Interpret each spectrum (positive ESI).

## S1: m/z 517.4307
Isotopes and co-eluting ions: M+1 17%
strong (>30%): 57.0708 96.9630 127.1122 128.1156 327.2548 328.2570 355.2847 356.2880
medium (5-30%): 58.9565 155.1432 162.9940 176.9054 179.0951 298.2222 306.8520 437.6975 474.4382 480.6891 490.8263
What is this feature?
Ion formula C29H58NO6+; adduct and structure open. The selected precursor is its M+1 isotope peak. Observed at 0.7 min. Energy setting: 27.5.

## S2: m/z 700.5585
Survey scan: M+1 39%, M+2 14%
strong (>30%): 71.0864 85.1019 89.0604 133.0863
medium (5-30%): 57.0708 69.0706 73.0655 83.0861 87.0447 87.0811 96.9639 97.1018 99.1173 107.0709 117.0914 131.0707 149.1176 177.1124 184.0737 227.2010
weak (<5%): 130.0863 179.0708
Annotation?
Tentatively CCCCCCCCCCCCCCCCOCCOCCOCCOCCOCCOCCOCCOCCOCCOCCO or a related isomer (C36H74O11, [M+NH4]+). (p = 0.52). Observed at 5.2 min. Energy setting: 27.5.
Ranked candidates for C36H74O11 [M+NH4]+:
- 40% CCCCCCCCCCCCCCCCOCCOCCOCCOCCOCCOCCOCCOCCOCCOCCO
- 60% something else
Annotated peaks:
- 227.2010 = C14H27O2+
- 184.0737 = C9H12O4+•
- 179.0708 = C10H11O3+
- 177.1124 = C8H17O4+
- 149.1176 = C7H17O3+
- 133.0863 = C6H13O3+
- 131.0707 = C6H11O3+
- 117.0914 = C6H13O2+
- 107.0709 = C4H11O3+
- 99.1173 = C7H15+
- 97.1018 = C7H13+
- 89.0604 = C4H9O2+
- 87.0811 = C5H11O+
- 87.0447 = C4H7O2+
- 85.1019 = C6H13+
- 83.0861 = C6H11+
- 73.0655 = C4H9O+
- 71.0864 = C5H11+
- 69.0706 = C5H9+
- 57.0708 = C4H9+

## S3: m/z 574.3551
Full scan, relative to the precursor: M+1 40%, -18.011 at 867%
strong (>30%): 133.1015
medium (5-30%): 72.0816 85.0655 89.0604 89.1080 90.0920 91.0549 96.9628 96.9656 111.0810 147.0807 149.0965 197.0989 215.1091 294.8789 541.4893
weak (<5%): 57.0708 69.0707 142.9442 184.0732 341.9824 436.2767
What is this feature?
Fragments with one fitting formula: 149.0965 C10H13O+, 133.1015 C10H13+, 111.0810 C7H11O+, 91.0549 C7H7+, 90.0920 C4H12NO+, 89.1080 C4H13N2+, 89.0604 C4H9O2+, 85.0655 C5H9O+. Observed at 3.2 min. Energy setting: 27.5.

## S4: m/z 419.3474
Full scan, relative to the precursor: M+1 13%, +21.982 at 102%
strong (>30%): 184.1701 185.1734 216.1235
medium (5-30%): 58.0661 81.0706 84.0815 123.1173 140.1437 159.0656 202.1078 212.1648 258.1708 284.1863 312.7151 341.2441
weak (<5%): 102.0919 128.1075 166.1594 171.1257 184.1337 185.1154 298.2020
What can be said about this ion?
Fragments with one fitting formula: 159.0656 C7H11O4+, 140.1437 C9H18N+, 123.1173 C9H15+, 84.0815 C5H10N+, 81.0706 C6H9+. Observed at 0.9 min. Energy setting: 27.5.

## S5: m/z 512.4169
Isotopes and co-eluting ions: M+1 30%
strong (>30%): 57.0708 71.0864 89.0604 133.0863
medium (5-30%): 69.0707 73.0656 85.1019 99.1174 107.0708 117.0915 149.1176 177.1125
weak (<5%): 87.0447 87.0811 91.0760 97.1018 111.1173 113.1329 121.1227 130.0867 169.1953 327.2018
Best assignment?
Tentatively Dodecylheptaglycol, CCCCCCCCCCCCOCCOCCOCCOCCOCCOCCOCCO or a related isomer (C26H54O8, [M+NH4]+). (p = 0.52). Observed at 3.0 min. Energy setting: 27.5.
Ranked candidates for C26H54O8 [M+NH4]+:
- 33% Dodecylheptaglycol, CCCCCCCCCCCCOCCOCCOCCOCCOCCOCCOCCO
- 67% something else
Annotated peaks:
- 177.1125 = C8H17O4+
- 149.1176 = C7H17O3+
- 133.0863 = C6H13O3+
- 117.0915 = C6H13O2+
- 107.0708 = C4H11O3+
- 99.1174 = C7H15+
- 89.0604 = C4H9O2+
- 85.1019 = C6H13+
- 73.0656 = C4H9O+
- 71.0864 = C5H11+
- 69.0707 = C5H9+
- 57.0708 = C4H9+

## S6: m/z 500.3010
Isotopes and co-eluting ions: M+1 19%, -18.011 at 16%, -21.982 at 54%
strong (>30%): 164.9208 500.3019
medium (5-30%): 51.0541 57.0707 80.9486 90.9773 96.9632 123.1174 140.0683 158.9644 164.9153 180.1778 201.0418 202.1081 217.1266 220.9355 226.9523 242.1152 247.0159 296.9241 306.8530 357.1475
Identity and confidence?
Fragments with one fitting formula: 123.1174 C9H15+. Observed at 5.9 min. Energy setting: 27.5.

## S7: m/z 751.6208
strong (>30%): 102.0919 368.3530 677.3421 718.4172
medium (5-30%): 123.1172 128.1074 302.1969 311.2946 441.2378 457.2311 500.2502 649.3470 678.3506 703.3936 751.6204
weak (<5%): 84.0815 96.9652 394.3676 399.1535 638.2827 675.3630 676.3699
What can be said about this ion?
Fragments with one fitting formula: 128.1074 C7H14NO+, 123.1172 C9H15+, 102.0919 C5H12NO+. The spectrum may be mixed. Observed at 6.4 min. Energy setting: 27.5.

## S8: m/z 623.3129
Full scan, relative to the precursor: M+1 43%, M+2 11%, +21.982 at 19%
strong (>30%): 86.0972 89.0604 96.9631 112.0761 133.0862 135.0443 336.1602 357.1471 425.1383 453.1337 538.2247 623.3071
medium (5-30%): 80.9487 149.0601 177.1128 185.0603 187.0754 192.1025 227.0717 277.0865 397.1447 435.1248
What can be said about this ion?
Fragments with one fitting formula: 133.0862 C6H13O3+, 112.0761 C6H10NO+, 89.0604 C4H9O2+, 86.0972 C5H12N+. Possible markers: 133.0862 (polyethylene glycol unit), 89.0604 (polyethylene glycol unit), 86.0972 (leucine or isoleucine immonium). Observed at 2.5 min. Energy setting: 27.5.

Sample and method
Organism: Homo sapiens
MS platform: Thermo Q Exactive Orbitrap
Preparation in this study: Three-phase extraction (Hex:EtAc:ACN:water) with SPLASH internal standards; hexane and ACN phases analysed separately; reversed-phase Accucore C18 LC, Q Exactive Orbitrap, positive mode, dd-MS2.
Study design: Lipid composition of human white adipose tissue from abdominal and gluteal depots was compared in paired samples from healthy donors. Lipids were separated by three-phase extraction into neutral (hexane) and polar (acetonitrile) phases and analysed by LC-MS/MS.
Clinical group: healthy
Extract: acetonitrile phase (polar lipids)
Material: adipose tissue
Run details: sample source: Gluteal WAT
Title: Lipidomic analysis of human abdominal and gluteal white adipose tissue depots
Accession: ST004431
